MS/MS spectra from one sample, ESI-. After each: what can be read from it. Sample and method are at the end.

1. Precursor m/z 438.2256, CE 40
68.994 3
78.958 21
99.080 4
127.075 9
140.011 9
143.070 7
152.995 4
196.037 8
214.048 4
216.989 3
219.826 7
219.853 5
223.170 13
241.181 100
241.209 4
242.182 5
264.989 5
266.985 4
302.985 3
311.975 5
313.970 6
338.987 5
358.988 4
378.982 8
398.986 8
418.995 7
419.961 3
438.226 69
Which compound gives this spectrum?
Probably PE 14:0, C19H38NO8P, as [M-H]-. Confidence 0.73. RT = 392 s.
Peaks: 438.226: precursor | 241.181: C14H25O3- | 223.170: C14H23O2- | 214.048: C5H13NO6P- | 196.037: C5H11NO5P- | 152.995: C3H6O5P- | 143.070: C7H11O3- | 140.011: C2H7NO4P- | 127.075: C7H11O2- | 78.958: O3P-

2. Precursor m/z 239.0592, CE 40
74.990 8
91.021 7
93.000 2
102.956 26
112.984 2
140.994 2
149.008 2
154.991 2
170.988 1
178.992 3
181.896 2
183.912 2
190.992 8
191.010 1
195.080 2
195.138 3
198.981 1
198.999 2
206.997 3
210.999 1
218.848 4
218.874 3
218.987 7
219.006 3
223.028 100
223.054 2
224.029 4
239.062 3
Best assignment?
Formula candidates: C8H15O6S-, score 0.12; C9H11N4O2S-, score 0.09. The spectrum may be mixed. RT = 395 s

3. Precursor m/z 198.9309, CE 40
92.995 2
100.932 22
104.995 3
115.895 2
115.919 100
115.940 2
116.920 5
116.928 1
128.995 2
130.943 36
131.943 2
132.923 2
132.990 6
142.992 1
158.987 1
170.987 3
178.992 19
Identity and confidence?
Likely inorganic or metal-containing ion. Confidence 0.80. RT = 395 s

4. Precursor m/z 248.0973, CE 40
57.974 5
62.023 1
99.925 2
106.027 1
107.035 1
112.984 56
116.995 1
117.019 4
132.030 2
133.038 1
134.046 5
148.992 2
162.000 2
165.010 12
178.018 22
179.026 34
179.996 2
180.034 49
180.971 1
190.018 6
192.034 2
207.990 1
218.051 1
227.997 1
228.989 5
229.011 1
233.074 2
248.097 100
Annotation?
C11H14N5S-; most likely C11H15N5S as [M-H]-. No structure assigned. Confidence 0.98. RT = 396 s.
Structure candidates for C11H15N5S [M-H]-, most likely first: N-(3-methylbut-2-enyl)-2-methylsulfanyl-7H-purin-6-amine, CSc1nc(NCC=C(C)C)c2[nH]cnc2n1: 43% | N-(3-methylbut-2-enyl)-8-methylsulfanyl-7H-purin-6-amine, CSc1nc2ncnc(NCC=C(C)C)c2[nH]1: 9% | not listed: 48%
Peaks: 248.097: precursor | 190.018: C7H4N5S- (C4H10 lost) | 180.034: C6H6N5S- (C5H8 lost) | 178.018: C6H4N5S- (C5H10 lost) | 134.046: C5H4N5- | 57.974: CNS-

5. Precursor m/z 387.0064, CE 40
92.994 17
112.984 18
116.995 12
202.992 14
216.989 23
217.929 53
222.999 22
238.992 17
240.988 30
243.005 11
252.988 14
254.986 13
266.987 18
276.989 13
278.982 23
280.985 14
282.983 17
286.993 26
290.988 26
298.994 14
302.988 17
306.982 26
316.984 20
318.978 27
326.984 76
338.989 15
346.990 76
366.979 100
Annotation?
Losses from the precursor: C2H4O2 to 326.984. Formula candidates: C11H16ClN2O7S2-, score 0.09. The spectrum may be mixed. RT = 396 s

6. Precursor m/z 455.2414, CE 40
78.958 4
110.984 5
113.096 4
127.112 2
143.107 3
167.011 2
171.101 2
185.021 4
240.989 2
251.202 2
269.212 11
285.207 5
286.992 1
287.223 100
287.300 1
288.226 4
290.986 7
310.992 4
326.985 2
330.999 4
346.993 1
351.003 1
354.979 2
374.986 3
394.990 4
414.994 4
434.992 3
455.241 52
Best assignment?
C20H40O9P-; most likely C18H37O7P as [M+CH3COO]-. No structure assigned. Class: Glycerophospholipids. Another ion of the same compound would help confirm this. Confidence 0.83. RT = 397 s.
Peaks: 455.241: precursor | 287.223: C16H31O4- | 285.207: C16H29O4- | 269.212: C16H29O3- | 110.984: CH4O4P- | 78.958: O3P-

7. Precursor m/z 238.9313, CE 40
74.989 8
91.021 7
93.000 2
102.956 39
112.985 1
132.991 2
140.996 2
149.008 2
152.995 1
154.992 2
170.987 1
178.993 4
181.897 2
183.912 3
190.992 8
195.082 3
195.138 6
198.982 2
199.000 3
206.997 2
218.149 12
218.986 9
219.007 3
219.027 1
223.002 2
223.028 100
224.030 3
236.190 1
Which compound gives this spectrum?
Reads as salt cluster ion (C3H3O6ClNa3-). This scan alone may not settle the call. Confidence 0.92. The spectrum may be mixed. RT = 397 s

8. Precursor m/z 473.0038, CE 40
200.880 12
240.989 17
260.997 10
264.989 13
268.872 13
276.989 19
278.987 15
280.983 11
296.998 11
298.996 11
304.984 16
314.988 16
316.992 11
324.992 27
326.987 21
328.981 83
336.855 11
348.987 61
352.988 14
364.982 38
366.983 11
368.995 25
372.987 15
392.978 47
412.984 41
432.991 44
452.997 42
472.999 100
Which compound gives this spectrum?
Likely metal adduct ion. Confidence 0.74. RT = 398 s

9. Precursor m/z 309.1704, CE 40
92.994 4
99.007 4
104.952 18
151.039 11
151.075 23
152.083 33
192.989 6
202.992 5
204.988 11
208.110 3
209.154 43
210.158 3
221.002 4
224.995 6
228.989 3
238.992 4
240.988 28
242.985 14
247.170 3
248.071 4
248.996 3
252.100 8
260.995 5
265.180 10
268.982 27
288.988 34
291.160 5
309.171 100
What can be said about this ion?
C17H25O5-; most likely C17H26O5 as [M-H]-. No structure assigned. The spectrum may be mixed. RT = 398 s

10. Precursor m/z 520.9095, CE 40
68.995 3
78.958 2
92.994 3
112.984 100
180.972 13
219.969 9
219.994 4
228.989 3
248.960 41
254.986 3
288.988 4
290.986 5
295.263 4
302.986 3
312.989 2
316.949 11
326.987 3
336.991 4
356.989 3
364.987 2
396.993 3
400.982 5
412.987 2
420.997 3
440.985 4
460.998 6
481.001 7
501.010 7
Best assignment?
Likely inorganic or metal-containing ion. Confidence 0.80. The spectrum may be mixed. RT = 399 s

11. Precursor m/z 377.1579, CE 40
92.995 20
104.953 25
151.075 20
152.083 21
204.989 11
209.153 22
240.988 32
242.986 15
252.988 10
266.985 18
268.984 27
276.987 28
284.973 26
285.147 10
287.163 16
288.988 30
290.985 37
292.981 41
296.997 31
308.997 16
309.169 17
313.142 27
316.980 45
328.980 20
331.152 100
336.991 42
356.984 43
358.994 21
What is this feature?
Ion formula probably C18H24F3O5-. Another ion of the same compound would help confirm this. Some main peaks are unassigned, so the spectrum may be mixed. The spectrum may be mixed. RT = 400 s

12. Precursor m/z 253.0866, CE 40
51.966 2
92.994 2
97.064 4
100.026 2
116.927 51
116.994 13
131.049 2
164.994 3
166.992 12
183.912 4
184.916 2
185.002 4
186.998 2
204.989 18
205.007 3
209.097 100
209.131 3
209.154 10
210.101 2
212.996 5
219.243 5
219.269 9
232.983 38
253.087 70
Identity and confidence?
C16H13O3-; most likely C16H14O3 as [M-H]-. No structure assigned. The spectrum may be mixed. RT = 401 s

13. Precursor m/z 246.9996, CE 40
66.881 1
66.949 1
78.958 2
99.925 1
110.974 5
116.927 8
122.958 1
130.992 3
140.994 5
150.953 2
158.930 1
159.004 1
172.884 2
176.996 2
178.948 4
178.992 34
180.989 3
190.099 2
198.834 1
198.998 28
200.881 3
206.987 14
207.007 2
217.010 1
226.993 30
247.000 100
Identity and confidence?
Ion formula probably C8H2F7O-. Confidence 0.71. RT = 401 s.
Peaks: 247.000: precursor | 226.993: C8HF6O- (HF lost) | 180.989: C4F7- (C4H2O lost) | 176.996: C7HF4O- (CHF3 lost)

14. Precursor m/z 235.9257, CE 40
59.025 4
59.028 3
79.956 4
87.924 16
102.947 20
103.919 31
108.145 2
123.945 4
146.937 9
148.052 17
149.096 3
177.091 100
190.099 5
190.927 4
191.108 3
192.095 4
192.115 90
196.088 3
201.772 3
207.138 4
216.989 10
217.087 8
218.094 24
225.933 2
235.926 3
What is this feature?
Reads as iron adduct ion (FeC4H4O8-). Confidence 0.58. The spectrum may be mixed. RT = 402 s

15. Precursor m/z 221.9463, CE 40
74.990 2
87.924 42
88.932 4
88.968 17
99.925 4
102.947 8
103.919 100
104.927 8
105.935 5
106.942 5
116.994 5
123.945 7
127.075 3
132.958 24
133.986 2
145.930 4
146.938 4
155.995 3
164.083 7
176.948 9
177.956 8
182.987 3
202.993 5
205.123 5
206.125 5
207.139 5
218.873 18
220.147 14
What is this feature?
Likely inorganic or metal-containing ion. Confidence 0.80. RT = 402 s

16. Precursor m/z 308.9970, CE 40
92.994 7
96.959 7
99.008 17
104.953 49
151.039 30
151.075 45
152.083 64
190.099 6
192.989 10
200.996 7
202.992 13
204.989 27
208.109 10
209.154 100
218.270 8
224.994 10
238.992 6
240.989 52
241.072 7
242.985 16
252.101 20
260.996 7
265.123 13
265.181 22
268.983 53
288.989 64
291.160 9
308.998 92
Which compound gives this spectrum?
Ion formula probably C12H3F6O3-. This scan alone may not settle the call. The spectrum may be mixed. RT = 403 s

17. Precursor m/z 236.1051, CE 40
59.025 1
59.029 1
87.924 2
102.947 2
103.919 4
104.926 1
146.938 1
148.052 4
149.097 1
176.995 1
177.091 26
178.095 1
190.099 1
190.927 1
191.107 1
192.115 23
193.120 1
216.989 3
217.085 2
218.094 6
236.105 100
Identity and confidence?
Losses from the precursor: H2O to 218.094, CO2 to 192.115. Formula candidates: C11H14N3O3-, score 0.81. If right, neutral C11H15N3O3, [M-H]-. Under C11H14N3O3-: peaks explained: 218.094 C11H12N3O2-, 192.115 C10H14N3O-, 190.099 C10H12N3O-, 148.052 C7H6N3O-. RT = 403 s

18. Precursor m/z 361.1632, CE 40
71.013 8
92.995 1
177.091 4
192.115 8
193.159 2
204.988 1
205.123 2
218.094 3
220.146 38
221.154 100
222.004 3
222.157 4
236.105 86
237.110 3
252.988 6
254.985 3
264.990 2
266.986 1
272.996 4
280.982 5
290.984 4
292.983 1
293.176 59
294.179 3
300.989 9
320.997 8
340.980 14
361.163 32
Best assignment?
Tentatively CC(C)(C)C1=CC(O)(CCC(=O)O)C=C(C(C)(C)C)C1=O (C17H26O4, [M-H+HCOONa]-). Another ion of the same compound would help confirm this. Confidence 0.61. RT = 403 s.
Peaks: 361.163: precursor | 293.176: C17H25O4- (CHNaO2 lost) | 221.154: C14H21O2-

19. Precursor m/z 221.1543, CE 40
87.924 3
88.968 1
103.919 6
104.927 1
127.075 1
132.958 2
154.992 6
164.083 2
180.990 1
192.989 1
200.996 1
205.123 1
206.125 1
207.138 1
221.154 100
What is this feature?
C14H21O2-; most likely C14H22O2 as [M-H]-. No structure assigned. RT = 403 s

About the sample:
Species: Edwardsiella tarda
MS platform: Agilent 6470A
Sample metadata: material: Bacterial cells; medium: M9 minimal medium; strain: ATCC 15947; time: 5 h; treatment: exogenous L-arginine; sample source: Wild-type
Project: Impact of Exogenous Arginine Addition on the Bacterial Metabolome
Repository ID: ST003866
